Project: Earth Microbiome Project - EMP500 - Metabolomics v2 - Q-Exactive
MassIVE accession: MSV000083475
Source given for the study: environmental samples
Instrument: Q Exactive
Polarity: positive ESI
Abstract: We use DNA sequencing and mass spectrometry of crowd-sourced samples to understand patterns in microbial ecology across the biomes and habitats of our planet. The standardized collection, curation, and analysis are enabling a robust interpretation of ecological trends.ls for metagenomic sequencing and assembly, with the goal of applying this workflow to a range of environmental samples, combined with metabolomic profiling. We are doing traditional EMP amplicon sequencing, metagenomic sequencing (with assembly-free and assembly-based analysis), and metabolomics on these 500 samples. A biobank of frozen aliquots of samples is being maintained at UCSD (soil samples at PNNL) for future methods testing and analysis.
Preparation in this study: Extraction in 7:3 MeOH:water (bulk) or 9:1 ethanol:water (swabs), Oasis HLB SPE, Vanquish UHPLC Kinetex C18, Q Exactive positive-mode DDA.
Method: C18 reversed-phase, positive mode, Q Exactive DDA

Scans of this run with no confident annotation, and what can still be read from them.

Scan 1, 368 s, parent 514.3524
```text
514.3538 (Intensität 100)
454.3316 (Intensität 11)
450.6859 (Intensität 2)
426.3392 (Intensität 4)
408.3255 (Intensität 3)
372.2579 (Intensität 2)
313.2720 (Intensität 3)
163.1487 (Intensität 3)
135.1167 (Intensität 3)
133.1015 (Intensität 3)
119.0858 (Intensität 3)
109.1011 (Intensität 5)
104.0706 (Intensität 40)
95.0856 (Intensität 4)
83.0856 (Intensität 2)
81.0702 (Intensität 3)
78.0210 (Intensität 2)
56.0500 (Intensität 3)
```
Peaks explained: 454.3316 C29H44NO3+, 109.1011 C8H13+, 104.0706 C4H10NO2+. Ion formula probably C31H48NO5+.

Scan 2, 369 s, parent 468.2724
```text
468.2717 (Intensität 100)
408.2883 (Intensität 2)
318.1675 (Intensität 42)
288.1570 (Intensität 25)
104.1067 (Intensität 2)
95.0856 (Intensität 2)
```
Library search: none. Formula candidates: C21H43NO8P+ 0.88. If right, neutral C21H42NO8P, [M+H]+.

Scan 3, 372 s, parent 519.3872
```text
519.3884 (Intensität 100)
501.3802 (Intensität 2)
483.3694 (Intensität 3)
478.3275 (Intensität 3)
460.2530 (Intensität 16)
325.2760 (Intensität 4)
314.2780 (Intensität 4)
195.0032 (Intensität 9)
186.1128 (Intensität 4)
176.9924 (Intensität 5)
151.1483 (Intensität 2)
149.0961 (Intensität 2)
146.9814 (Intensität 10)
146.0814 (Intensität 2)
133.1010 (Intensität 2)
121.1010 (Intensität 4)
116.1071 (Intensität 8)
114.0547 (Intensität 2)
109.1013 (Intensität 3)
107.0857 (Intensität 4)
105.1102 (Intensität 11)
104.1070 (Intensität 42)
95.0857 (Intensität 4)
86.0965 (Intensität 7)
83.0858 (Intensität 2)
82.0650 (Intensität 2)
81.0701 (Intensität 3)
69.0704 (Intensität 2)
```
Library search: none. Formula: undetermined. By mass alone: 116.1071 C6H14NO+, 107.0857 C8H11+, 104.1070 C5H14NO+, 95.0857 C7H11+, 86.0965 C5H12N+. Often a marker: 104.1070 (choline), 86.0965 (leucine or isoleucine immonium); isomers are possible.

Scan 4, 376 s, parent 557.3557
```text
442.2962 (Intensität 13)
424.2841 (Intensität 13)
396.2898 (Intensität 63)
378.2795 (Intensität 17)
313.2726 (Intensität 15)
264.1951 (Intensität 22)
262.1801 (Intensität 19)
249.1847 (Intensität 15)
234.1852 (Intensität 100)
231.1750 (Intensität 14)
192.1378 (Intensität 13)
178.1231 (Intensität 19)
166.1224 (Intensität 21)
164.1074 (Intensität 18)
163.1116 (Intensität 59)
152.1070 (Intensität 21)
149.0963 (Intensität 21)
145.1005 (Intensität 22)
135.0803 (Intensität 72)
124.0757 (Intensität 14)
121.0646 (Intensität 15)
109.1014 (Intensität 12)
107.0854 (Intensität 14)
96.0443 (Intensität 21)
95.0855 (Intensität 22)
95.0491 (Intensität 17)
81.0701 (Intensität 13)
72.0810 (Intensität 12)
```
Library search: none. Formula: undetermined. By mass alone: 166.1224 C10H16NO+, 163.1116 C11H15O+, 152.1070 C9H14NO+, 135.0803 C9H11O+, 95.0855 C7H11+.

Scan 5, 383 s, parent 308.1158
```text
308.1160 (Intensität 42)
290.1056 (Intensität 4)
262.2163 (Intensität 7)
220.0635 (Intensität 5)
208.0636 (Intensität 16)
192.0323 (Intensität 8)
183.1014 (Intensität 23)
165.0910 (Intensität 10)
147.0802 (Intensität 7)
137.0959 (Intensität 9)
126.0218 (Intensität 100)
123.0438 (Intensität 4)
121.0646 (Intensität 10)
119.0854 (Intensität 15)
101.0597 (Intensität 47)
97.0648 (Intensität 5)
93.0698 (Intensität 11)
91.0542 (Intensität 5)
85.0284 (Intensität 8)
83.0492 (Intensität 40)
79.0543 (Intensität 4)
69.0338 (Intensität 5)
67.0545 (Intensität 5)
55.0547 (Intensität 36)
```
Ion formula probably C12H22NO6S+.

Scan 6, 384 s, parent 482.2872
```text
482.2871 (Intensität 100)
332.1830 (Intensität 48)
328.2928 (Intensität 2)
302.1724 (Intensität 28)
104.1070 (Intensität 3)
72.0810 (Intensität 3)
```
Ion formula probably C27H41NNaO5+. This ion alone may not settle the call.

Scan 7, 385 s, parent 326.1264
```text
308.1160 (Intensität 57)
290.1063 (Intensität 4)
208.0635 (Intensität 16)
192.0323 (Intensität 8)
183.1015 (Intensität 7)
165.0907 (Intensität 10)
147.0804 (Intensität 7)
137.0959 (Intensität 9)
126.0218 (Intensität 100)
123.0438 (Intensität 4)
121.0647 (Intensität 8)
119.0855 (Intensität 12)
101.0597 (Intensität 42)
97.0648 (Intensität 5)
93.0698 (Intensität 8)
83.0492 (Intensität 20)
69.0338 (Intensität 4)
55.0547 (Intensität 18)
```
C12H24NO7S+; most likely C12H23NO7S as [M+H]+. No structure assigned.

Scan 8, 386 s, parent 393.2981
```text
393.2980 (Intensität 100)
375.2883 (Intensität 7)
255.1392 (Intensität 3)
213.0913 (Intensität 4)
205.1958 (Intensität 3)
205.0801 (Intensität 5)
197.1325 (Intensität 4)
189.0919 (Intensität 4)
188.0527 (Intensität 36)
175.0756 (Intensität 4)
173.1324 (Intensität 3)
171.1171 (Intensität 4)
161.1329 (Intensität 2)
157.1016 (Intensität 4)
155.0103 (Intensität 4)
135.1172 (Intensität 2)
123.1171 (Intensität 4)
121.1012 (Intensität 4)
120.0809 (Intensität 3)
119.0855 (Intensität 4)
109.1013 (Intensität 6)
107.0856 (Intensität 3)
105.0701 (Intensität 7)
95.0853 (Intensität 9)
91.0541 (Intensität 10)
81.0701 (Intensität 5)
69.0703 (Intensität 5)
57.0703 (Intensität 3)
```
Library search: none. Formula: undetermined. Neutral losses: H2O to 375.2883. By mass alone: 109.1013 C8H13+, 105.0701 C8H9+, 95.0853 C7H11+, 91.0541 C7H7+, 81.0701 C6H9+. Often a marker: 91.0541 (benzyl or tropylium); isomers are possible.

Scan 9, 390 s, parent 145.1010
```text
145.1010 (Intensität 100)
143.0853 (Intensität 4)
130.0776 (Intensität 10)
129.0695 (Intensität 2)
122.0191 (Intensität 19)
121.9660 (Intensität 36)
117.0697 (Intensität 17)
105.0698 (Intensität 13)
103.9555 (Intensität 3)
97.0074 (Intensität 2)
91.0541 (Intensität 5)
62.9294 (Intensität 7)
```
The ion is C11H13+. This scan alone may not settle the call.

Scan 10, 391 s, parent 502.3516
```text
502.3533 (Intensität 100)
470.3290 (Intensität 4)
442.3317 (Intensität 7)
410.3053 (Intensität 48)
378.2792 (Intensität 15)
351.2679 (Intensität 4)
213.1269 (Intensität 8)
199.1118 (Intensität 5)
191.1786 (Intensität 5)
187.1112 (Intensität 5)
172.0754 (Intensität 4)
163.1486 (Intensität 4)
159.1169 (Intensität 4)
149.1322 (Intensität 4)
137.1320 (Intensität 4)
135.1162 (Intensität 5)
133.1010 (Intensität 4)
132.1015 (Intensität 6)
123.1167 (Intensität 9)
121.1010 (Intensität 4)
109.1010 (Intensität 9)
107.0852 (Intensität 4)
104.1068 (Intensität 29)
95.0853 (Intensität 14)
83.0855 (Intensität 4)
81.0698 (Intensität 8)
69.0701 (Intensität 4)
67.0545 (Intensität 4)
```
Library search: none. Formula candidates: C30H48NO5+ 0.49. Neutral losses: C2H4O2 to 442.3317. By mass alone: 132.1015 C6H14NO2+, 109.1010 C8H13+, 104.1068 C5H14NO+, 95.0853 C7H11+, 81.0698 C6H9+. Often a marker: 104.1068 (choline); isomers are possible.

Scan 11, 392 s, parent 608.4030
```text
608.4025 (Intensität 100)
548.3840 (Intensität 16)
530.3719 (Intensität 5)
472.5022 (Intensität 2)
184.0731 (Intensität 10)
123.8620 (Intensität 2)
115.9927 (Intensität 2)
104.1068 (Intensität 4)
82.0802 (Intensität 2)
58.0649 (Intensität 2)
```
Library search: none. Formula: undetermined. By mass alone: 104.1068 C5H14NO+, 58.0649 C3H8N+. Often a marker: 104.1068 (choline); isomers are possible.

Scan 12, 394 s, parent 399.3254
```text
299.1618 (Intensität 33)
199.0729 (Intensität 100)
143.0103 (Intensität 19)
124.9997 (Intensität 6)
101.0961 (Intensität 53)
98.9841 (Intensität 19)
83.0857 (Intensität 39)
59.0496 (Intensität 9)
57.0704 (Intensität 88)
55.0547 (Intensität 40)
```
The ion is C27H43O2+. This scan alone may not settle the call.
Structure candidates, most likely first: Calcitriol, C=C1C(=CC=C2CCCC3(C)C2CCC3C(C)CCCC(C)(C)O)CC(O)CC1O as [M+H-H2O]+ (10%); CC(C)C(C)C=CC(C)C1CCC2C(=CC=C3CC(O)CCC3=O)CCCC21C as [M+H]+ (6%); CC1=C(C=CC2=CCCC3(C)C2CCC3C(C)CCCC(C)C)CC(O)CC1=O as [M+H]+ (5%); C=C1CCC(O)C(O)C1=CC=C1CCCC2(C)C1CCC2C(C)CCCC(C)(C)O as [M+H-H2O]+ (5%); other (74%)

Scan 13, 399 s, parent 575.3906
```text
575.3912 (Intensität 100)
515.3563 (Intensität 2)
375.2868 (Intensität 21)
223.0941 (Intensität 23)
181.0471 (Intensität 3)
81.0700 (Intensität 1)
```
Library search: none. Formula candidates: C32H56NaO7+ 0.10.

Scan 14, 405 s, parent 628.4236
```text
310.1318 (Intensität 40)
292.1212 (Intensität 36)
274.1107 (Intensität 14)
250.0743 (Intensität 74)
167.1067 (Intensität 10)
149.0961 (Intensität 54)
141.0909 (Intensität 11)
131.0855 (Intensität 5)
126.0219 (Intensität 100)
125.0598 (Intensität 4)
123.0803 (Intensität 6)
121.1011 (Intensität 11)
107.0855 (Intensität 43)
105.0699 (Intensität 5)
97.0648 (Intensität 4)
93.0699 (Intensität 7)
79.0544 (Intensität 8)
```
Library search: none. Formula candidates: C34H62NO7S+ 0.83. By mass alone: 167.1067 C10H15O2+, 149.0961 C10H13O+, 141.0909 C8H13O2+, 107.0855 C8H11+, 79.0544 C6H7+.

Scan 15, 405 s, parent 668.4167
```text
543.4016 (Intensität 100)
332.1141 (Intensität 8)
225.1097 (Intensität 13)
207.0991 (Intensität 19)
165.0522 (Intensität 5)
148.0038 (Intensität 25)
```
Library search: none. Formula candidates: C34H63NNaO8S+ 0.10.

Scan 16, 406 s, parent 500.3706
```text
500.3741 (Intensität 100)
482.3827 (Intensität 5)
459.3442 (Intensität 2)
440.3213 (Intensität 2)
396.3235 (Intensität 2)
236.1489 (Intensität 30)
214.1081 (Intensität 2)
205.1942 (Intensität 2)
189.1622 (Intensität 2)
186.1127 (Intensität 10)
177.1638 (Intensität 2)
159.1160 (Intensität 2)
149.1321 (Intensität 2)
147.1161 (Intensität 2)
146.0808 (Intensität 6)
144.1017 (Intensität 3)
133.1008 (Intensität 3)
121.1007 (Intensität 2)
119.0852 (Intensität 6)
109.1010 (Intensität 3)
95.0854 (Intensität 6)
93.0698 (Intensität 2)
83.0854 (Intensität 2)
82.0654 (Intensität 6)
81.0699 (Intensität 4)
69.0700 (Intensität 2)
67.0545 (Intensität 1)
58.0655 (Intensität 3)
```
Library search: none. Formula: undetermined. By mass alone: 146.0808 C6H12NO3+, 119.0852 C9H11+, 95.0854 C7H11+, 82.0654 C5H8N+, 81.0699 C6H9+.

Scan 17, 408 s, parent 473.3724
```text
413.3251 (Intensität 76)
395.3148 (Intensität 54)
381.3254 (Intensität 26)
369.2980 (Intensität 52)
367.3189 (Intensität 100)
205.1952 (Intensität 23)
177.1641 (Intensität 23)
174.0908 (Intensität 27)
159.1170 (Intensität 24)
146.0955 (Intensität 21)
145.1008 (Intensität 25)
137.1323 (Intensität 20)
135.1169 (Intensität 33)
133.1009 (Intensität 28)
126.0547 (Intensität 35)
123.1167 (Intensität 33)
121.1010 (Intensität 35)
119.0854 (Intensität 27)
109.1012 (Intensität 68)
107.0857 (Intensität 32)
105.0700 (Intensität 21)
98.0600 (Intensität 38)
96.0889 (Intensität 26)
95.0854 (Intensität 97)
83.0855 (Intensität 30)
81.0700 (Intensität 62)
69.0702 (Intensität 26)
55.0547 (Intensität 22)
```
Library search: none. Formula: undetermined. By mass alone: 126.0547 C6H8NO2+, 109.1012 C8H13+, 98.0600 C5H8NO+, 95.0854 C7H11+, 81.0700 C6H9+.

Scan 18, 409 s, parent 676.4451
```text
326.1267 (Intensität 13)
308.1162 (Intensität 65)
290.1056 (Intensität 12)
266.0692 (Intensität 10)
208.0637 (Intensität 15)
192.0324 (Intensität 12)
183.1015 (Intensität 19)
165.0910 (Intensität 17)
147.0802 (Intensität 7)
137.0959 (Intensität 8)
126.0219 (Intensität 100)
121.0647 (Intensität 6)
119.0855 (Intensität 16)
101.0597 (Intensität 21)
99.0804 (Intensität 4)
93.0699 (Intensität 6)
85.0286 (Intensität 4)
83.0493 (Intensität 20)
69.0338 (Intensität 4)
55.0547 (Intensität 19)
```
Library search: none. Formula candidates: C35H66NO9S+ 0.81. By mass alone: 165.0910 C10H13O2+, 119.0855 C9H11+, 101.0597 C5H9O2+, 83.0493 C5H7O+, 55.0547 C4H7+.

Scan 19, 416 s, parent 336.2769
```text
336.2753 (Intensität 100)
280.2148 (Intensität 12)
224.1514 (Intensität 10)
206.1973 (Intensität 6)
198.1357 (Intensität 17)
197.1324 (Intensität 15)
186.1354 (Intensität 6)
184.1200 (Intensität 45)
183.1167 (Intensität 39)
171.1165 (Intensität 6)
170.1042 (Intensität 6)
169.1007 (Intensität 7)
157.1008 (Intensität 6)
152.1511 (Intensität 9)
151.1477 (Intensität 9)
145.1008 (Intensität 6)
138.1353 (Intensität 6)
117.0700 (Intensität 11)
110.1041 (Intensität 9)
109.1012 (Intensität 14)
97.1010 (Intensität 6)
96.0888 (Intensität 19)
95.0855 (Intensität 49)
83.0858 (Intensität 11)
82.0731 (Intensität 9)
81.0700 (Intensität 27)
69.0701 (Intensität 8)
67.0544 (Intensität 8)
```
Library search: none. Formula: undetermined. Neutral losses: C4H8 to 280.2148. By mass alone: 117.0700 C9H9+, 109.1012 C8H13+, 95.0855 C7H11+, 83.0858 C6H11+, 81.0700 C6H9+.
